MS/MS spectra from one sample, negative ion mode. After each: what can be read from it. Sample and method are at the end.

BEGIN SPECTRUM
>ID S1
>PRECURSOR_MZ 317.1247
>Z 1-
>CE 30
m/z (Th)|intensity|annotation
57.0344|161|C3H5O-
59.0137|113|C2H3O2-
61.9882|114|
71.0139|41|C3H3O2-
87.0094|298|C3H3O3-
95.0512|83|C6H7O-
97.0305|33|
97.0669|72|C6H9O-
99.0462|433|C5H7O2-
99.9269|34|
112.9867|1000|
113.0619|149|C6H9O2-
127.0411|27|
173.0463|25|
180.9231|82|
180.9739|40|
183.1034|27|
186.9395|31|
253.1083|32|
271.1188|243|C13H19O6-
276.9902|35|
317.1245|102|precursor
END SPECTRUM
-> Tentative composition C14H21O8-. Another ion of the same compound would help confirm this. It comes off at 256 s.

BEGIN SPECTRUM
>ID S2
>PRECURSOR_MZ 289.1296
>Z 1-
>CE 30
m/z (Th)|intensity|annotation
57.0343|385|C3H5O-
59.0137|539|C2H3O2-
59.9851|96|
61.9883|109|
69.0635|346|
69.0656|165|
87.0094|1000|C3H3O3-
87.0458|175|C4H7O2-
97.0304|84|C5H5O2-
97.0669|406|C6H9O-
99.0461|173|C5H7O2-
101.0255|212|C4H5O3-
112.9866|238|
113.0619|244|
174.9568|188|
185.0827|189|C9H13O4-
201.0776|89|C9H13O5-
204.9901|75|
215.1288|71|C11H19O4-
228.9905|84|
248.9962|69|
289.1297|297|precursor
END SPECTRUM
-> Tentative composition C13H21O7-. It comes off at 257 s.

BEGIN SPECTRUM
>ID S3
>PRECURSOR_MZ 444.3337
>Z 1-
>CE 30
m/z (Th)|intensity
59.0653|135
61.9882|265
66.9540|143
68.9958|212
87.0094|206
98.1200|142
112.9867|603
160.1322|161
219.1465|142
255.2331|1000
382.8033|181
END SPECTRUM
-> Tentative composition C24H46NO6-. A better scan would help confirm this. It comes off at 265 s.

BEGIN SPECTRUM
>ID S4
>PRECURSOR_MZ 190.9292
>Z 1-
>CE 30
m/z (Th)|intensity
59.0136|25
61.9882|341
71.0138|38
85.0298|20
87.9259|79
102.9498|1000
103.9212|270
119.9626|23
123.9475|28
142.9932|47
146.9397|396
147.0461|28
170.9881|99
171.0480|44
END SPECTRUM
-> Likely inorganic or metal-containing ion. It comes off at 257 s.

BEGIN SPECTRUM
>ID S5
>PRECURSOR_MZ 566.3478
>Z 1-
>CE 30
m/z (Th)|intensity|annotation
50.0361|40|
61.9882|191|
65.8872|42|
68.8810|451|
98.0082|38|
140.9509|39|
159.8307|40|
268.7325|38|
281.2486|1000|C18H33O2-
313.2039|40|C17H29O5-
426.8474|54|
514.2314|53|
END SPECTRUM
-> Tentative composition C27H53NO9P-. It comes off at 270 s.

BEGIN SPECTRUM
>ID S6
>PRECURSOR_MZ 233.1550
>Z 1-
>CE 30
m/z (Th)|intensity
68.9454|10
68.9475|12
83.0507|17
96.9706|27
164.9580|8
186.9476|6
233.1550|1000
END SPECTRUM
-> Tentative composition C15H21O2-. It comes off at 272 s.

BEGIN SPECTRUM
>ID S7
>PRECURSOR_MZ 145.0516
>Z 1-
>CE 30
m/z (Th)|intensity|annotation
57.0344|39|
59.0137|32|
80.9962|25|
83.0507|385|C5H7O-
87.0094|838|C3H3O3-
99.0826|26|
99.9269|26|
101.0618|315|C5H9O2-
115.9217|1000|
116.9219|57|
116.9295|29|
127.0411|175|C6H7O3-
145.0515|246|precursor
END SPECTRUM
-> Tentative composition C6H9O4-. It comes off at 272 s.

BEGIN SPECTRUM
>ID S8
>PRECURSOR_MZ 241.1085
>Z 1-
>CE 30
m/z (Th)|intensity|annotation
57.0343|302|C3H5O-
59.0136|334|C2H3O2-
83.0508|210|C5H7O-
85.0301|285|C4H5O2-
87.0094|796|C3H3O3-
92.9966|95|
97.0669|81|C6H9O-
104.9550|94|
111.0463|81|
127.0411|254|C6H7O3-
129.0566|85|C6H9O3-
137.0029|127|
139.0775|104|C8H11O2-
153.0930|335|C9H13O2-
157.0091|290|
173.0462|831|C7H9O5-
179.1080|84|C11H15O2-
197.1187|294|C11H17O3-
197.1551|730|
218.9764|118|
220.9845|217|
241.1087|1000|precursor
END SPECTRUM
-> Tentative composition C12H17O5-. Another ion of the same compound would help confirm this. The spectrum may be mixed. It comes off at 277 s.

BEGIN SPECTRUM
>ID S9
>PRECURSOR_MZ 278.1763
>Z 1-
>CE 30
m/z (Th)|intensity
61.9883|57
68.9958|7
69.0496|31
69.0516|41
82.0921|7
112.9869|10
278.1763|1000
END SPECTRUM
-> Tentative composition C16H24NO3-. It comes off at 260 s.

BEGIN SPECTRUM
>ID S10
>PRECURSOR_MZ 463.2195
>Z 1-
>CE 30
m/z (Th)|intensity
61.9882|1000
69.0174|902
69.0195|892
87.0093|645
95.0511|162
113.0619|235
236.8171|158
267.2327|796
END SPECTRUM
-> By mass alone: 95.0511 C6H7O-, 87.0093 C3H3O3-. Formula: undetermined. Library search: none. It comes off at 254 s.

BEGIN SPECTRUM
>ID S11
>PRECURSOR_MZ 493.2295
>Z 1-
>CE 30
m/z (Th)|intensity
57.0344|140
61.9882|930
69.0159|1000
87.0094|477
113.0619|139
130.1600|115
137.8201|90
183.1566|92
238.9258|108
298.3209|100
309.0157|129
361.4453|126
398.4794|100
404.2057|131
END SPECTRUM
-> By mass alone: 130.1600 C8H20N-, 87.0094 C3H3O3-, 57.0344 C3H5O-. Formula: undetermined. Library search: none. It comes off at 254 s.

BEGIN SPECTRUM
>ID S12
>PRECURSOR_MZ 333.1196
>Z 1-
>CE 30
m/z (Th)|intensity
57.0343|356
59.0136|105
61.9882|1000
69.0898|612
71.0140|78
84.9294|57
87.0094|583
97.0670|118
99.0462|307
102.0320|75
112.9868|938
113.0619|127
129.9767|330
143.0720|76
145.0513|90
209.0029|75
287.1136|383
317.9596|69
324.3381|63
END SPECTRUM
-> Tentative composition C14H21O9-. Another ion of the same compound would help confirm this. The spectrum may be mixed. It comes off at 254 s.

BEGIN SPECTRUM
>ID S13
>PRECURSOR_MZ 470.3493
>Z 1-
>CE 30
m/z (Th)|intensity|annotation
61.9883|1000|
69.0346|171|C4H5O-
87.0095|158|C3H3O3-
112.9865|144|
151.8363|116|
197.8518|117|
264.0203|126|
276.2677|108|
276.8202|117|
279.7564|109|
281.2487|857|C18H33O2-
308.9671|118|
END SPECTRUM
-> Tentative composition C26H48NO6-. It comes off at 277 s.

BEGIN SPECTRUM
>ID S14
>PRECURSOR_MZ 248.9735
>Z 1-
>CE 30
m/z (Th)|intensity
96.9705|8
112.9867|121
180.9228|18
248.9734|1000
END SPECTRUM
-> Likely inorganic or metal-containing ion. A better scan would help confirm this. It comes off at 277 s.

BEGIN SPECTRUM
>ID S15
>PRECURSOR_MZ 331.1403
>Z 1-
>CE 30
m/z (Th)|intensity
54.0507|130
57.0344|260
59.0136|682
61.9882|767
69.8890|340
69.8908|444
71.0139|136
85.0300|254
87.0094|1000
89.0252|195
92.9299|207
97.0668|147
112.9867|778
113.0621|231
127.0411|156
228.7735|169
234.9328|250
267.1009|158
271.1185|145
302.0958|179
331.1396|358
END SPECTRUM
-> Mass differences fit C2H4O2 to 271.1185. By mass alone: 89.0252 C3H5O3-, 87.0094 C3H3O3-, 85.0300 C4H5O2-, 71.0139 C3H3O2-, 59.0136 C2H3O2-, 57.0344 C3H5O-. Often a marker: 89.0252 (lactate); isomers are possible. Formula: undetermined. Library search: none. It comes off at 260 s.

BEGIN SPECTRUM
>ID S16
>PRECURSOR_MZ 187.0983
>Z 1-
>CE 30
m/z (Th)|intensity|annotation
57.0344|25|
59.0137|61|C2H3O2-
73.0297|29|
87.0094|64|C3H3O3-
97.0669|40|
99.9268|24|
102.9769|23|
119.0360|34|
125.0619|58|C7H9O2-
125.0982|1000|C8H13O-
126.1015|60|
129.0567|43|C6H9O3-
143.0723|269|C7H11O3-
143.1086|30|
144.0758|25|
158.9454|27|
166.9935|21|
169.0880|34|
187.0983|962|precursor
END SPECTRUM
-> Tentative composition C9H15O4-. The call may need more than this one scan. It comes off at 279 s.

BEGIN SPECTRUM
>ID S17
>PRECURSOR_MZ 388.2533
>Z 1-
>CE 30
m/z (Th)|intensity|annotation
51.9368|7|
55.9432|9|
61.9882|52|
87.0092|12|C3H3O3-
112.9866|19|
125.9897|7|
180.7910|8|
388.2531|1000|precursor
END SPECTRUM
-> Tentative composition C20H38NO4S-. It comes off at 257 s.

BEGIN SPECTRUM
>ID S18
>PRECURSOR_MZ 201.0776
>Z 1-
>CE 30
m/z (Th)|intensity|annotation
57.0344|203|C3H5O-
59.0137|215|C2H3O2-
69.0715|156|C5H9-
73.0296|32|
75.0090|34|
83.0507|64|C5H7O-
85.0300|83|C4H5O2-
87.0094|1000|C3H3O3-
97.0668|106|C6H9O-
99.0462|155|C5H7O2-
103.0046|124|C3H3O4-
113.0619|273|
127.0411|128|C6H7O3-
139.0774|97|C8H11O2-
139.1138|384|
141.0565|35|
143.0357|73|C6H7O4-
157.0878|177|C8H13O3-
180.9927|32|
183.0671|60|C9H11O4-
183.1034|206|
201.0775|526|precursor
END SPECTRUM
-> Tentative composition C9H13O5-. It comes off at 277 s.

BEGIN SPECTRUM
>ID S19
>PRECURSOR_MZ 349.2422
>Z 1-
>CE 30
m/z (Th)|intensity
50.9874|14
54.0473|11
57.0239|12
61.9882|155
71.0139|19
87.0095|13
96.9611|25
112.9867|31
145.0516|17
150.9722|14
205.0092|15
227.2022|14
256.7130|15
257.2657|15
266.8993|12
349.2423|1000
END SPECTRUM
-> By mass alone: 87.0095 C3H3O3-, 71.0139 C3H3O2-. Formula: undetermined. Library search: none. The spectrum may be mixed. It comes off at 281 s.

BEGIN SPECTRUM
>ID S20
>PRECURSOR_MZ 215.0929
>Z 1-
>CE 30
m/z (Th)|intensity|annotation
57.0344|106|C3H5O-
59.0137|413|C2H3O2-
71.0138|76|C3H3O2-
73.0296|91|C3H5O2-
83.0507|30|C5H7O-
85.0301|30|C4H5O2-
87.0094|155|C3H3O3-
97.0668|71|C6H9O-
109.0668|66|C7H9O-
111.0461|65|C6H7O2-
111.0825|72|C7H11O-
113.0619|80|C6H9O2-
125.0982|201|C8H13O-
127.0410|29|C6H7O3-
127.0774|74|C7H11O2-
129.0568|30|C6H9O3-
153.0930|124|C9H13O2-
153.1294|180|
157.0513|33|C7H9O4-
171.1035|660|C9H15O3-
197.1190|203|
215.0929|1000|precursor
END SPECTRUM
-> Tentative composition C10H15O5-. The spectrum may be mixed. It comes off at 275 s.

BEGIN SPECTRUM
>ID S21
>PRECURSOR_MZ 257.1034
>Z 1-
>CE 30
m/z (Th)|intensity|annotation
57.0343|417|C3H5O-
59.0136|1000|C2H3O2-
61.9882|102|
68.8835|598|
78.9594|767|
83.0506|231|C5H7O-
87.0094|708|C3H3O3-
97.0668|106|C6H9O-
111.0462|133|C6H7O2-
137.0615|374|C8H9O2-
139.0776|102|
145.9423|118|
153.0928|400|C9H13O2-
155.0722|316|C8H11O3-
166.9605|246|
173.0463|373|C7H9O5-
182.9551|256|
195.1393|105|
210.9502|635|
228.9608|502|
239.1655|276|
257.1032|786|precursor
END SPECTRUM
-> Tentative composition C12H17O6-. Another ion of the same compound would help confirm this. The spectrum may be mixed. It comes off at 270 s.

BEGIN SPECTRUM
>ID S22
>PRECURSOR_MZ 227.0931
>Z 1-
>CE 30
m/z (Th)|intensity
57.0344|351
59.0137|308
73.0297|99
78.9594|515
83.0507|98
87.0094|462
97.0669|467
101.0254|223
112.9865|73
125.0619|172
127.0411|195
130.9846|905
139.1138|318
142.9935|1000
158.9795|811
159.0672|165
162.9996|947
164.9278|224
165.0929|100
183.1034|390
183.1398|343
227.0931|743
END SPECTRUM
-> Tentative composition C11H15O5-. Another ion of the same compound would help confirm this. The spectrum may be mixed. It comes off at 257 s.

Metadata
Species: Homo sapiens
MS platform: Thermo Q Exactive Orbitrap
Run details: material: pancreatic cancer cells; strain: MiaPaCa-2; extract: methanol/MTBE/water lipid extraction (upper MTBE phase); chromatography: Reversed phase; Cadenza CD-C18 HPLC column (3.0 μm) 2.0 mm i.d. x 150 mm length (Imtakt, CD025)
Dataset: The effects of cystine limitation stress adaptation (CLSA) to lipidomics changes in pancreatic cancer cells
